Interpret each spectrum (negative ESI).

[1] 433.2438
S >40% | 59.0138 [C2H3O2-]
M 10-40% | 73.0296 [C3H5O2-]	87.0087 [C3H3O3-]	97.0656 [C6H9O-]	122.0763	244.9761
Which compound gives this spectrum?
Best ion formula, uncertain: C21H37O9-. The spectrum may be mixed. Observed at 16.9 min. Energy setting: 30.

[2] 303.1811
S >40% | 59.0138 [C2H3O2-]	87.0086 [C3H3O3-]
M 10-40% | 66.0695	68.8975	113.0613 [C6H9O2-]	128.1086	257.2788
Annotation?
Best ion formula, uncertain: C15H27O6-. The spectrum may be mixed. Observed at 16.9 min. Energy setting: 30.

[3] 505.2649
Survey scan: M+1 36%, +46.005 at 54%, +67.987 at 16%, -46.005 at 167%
S >40% | 59.0140 [C2H3O2-]	79.0511	202.0648	285.1709 [C15H25O5-]
What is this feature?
Best ion formula, uncertain: C24H41O11-. Another ion of the same compound would help confirm this. Observed at 17.0 min. Energy setting: 30.

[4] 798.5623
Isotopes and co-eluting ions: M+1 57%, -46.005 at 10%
S >40% | 269.2484 [C17H33O2-]
M 10-40% | 281.2474	309.2798 [C20H37O2-]	716.5606 [C40H79NO7P- (C2H3NaO2 lost)]
W <10% | 89.0242 [C3H5O3-]	140.0113	274.8516	337.3114 [C22H41O2-]	393.7854	464.3140 [C23H47NO6P-]	618.5821	636.5940 [C40H78NO4-]
Annotation?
Best ion formula, uncertain: C42H82NNaO9P-. Another ion of the same compound would help confirm this. Observed at 17.0 min. Energy setting: 30.

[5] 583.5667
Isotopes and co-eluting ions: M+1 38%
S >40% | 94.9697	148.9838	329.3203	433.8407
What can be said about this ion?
Reads as inorganic or metal-containing ion. Observed at 17.0 min. Energy setting: 30.

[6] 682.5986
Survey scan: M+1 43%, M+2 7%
S >40% | 622.5776 [C39H76NO4- (C2H4O2 lost)]
M 10-40% | 623.5792
W <10% | 137.6360	174.3432	255.3986	315.5770	574.5583 [C38H72NO2-]
Annotation?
The ion is C41H80NO6-. Observed at 17.1 min. Energy setting: 30.

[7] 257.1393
S >40% | 87.0086 [C3H3O3-]	153.0922 [C9H13O2-]	257.1409 [C13H21O5- precursor]
M 10-40% | 57.0346 [C3H5O-]	61.0596	73.0291 [C3H5O2-]	97.0660 [C6H9O-]	100.9121	117.8494	125.0603 [C7H9O2-]	137.0607 [C8H9O2-]	204.1247
What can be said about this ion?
Best ion formula, uncertain: C13H21O5-. The spectrum may be mixed. Observed at 17.1 min. Energy setting: 30.

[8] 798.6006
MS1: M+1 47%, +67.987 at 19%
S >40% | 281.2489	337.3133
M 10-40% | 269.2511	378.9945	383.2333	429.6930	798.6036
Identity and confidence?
Ion C45H85NO8P-, likely [M-H]- of C45H86NO8P; structure open. Observed at 17.1 min. Energy setting: 30.

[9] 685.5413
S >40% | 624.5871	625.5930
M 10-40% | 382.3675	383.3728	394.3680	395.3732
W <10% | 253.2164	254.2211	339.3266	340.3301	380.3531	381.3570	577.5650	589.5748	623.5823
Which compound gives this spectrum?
Reads as inorganic or metal-containing ion. A better scan would help confirm this. The spectrum may be mixed. Observed at 17.2 min. Energy setting: 30.

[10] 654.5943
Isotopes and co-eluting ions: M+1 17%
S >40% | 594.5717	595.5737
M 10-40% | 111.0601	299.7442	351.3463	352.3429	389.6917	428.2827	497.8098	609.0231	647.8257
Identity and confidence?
Best ion formula, uncertain: C40H78NO5-. What was isolated is the M+2 isotope of that ion. Observed at 17.2 min. Energy setting: 30.

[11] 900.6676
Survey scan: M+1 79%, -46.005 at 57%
S >40% | 279.2326 [C18H31O2-]	295.2646 [C19H35O2-]
M 10-40% | 281.2503	323.2971	339.3293	826.6443 [C48H91O8P-•]	827.6431 [C47H90NO8P-•]
W <10% | 111.9869	280.2384	340.3315	689.9230	702.8965
Annotation?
The ion is C50H95NO10P-. Likely class: Glycerophospholipids. A better scan would help confirm this. Observed at 17.2 min. Energy setting: 30.

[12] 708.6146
S >40% | 87.0087 [C3H3O3-]
M 10-40% | 94.0493	388.9333	462.6998	467.2173	499.6818
What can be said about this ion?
Tentatively the lipid Cer 41:2;O3 (C41H79NO4, [M+CH3COO]-). A better scan would help confirm this. Observed at 17.2 min. Energy setting: 30.

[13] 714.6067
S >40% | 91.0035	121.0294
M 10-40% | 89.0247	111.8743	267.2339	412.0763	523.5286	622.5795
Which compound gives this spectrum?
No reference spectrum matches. Tentative formulas, best first: C42H84NO5S-, score 0.18. The spectrum may be mixed. Observed at 17.2 min. Energy setting: 30.

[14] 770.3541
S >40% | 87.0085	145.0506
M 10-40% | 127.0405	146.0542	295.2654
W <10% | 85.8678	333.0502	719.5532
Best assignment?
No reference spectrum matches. No confident formula. Observed at 17.3 min. Energy setting: 30.

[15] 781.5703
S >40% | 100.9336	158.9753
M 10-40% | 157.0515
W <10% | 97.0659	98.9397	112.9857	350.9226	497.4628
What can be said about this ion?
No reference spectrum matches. No confident formula. The spectrum may be mixed. Observed at 17.3 min. Energy setting: 30.

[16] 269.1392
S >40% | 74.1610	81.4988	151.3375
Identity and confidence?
Best ion formula, uncertain: C14H21O5-. A better scan would help confirm this. The spectrum may be mixed. Observed at 17.4 min. Energy setting: 30.

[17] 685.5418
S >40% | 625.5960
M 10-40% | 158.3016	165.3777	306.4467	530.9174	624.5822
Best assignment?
Reads as inorganic or metal-containing ion. A better scan would help confirm this. The spectrum may be mixed. Observed at 17.4 min. Energy setting: 30.

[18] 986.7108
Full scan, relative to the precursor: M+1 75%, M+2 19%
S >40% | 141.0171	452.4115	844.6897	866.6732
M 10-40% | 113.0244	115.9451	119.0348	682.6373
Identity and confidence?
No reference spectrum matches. No confident formula. Observed at 17.5 min. Energy setting: 30.

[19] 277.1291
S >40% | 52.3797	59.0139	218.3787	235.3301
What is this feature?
The ion is C12H21O7-. Another ion of the same compound would help confirm this. The spectrum may be mixed. Observed at 17.5 min. Energy setting: 30.

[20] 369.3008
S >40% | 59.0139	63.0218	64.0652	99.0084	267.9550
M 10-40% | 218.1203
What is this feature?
Best ion formula, uncertain: C22H41O4-. The spectrum may be mixed. Observed at 17.6 min. Energy setting: 30.

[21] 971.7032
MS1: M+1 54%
S >40% | 141.0168 [C4H6NaO4-]	815.6683
M 10-40% | 102.1756	107.7423	112.0135	148.6996
What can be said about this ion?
Best ion formula, uncertain: C51H101N2NaO11P-. Another ion of the same compound would help confirm this. Observed at 17.6 min. Energy setting: 30.

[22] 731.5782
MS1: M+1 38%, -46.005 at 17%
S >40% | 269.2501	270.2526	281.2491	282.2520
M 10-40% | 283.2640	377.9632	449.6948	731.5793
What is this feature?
Best ion formula, uncertain: C41H81NO7P-. What was isolated is the M+1 isotope of that ion. Observed at 17.6 min. Energy setting: 30.

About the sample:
Organism: Caenorhabditis elegans
Instrument: Thermo Orbitrap ID-X Tribrid
Preparation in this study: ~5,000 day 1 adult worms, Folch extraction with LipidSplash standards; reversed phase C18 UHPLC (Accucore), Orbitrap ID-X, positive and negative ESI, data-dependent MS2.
Medium: NGM plates with OP50, 51 mM NaCl
Method: negative mode lipidomics, C18
Material: whole worms (day 1 adults)
Genotype: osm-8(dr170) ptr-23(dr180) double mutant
Time: day 1 adult
Dataset: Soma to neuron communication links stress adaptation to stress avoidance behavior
